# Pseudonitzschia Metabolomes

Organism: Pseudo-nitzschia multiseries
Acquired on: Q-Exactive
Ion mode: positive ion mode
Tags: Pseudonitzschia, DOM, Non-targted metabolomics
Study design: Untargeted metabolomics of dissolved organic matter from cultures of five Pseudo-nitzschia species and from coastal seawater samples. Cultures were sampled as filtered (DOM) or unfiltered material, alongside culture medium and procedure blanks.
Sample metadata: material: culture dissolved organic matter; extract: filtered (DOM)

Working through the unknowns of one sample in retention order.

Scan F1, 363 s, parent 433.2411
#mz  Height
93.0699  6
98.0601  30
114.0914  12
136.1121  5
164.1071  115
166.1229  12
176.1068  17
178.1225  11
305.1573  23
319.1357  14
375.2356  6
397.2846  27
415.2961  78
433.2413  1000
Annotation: Composition C19H38NaO9+; not identified further. This scan alone may not settle the call.

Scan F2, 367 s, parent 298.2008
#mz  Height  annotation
107.0859  64  C8H11+
109.1013  76  C8H13+
113.0598  835  C6H9O2+
121.1010  79  C9H13+
123.0807  374  C8H11O+
149.0975  62
189.1288  68
203.1075  68  C13H15O2+ (C3H13NO2 lost)
207.1381  219  C13H19O2+ (C3H9NO2 lost)
217.1225  96  C14H17O2+ (C2H11NO2 lost)
235.1331  879  C14H19O3+ (C2H9NO lost)
253.1435  1000  C14H21O4+ (C2H7N lost)
257.0951  98
263.1293  116
280.1252  65
280.1586  60
281.1364  62
284.9921  61
Annotation: Tentative composition C16H28NO4+.

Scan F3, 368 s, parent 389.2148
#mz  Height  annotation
261.1308  736  C10H22NaO6+
389.2129  1000  precursor
Annotation: Ion C17H34NaO8+, likely [M+Na]+ of C17H34O8; structure open. This ion alone may not settle the call.
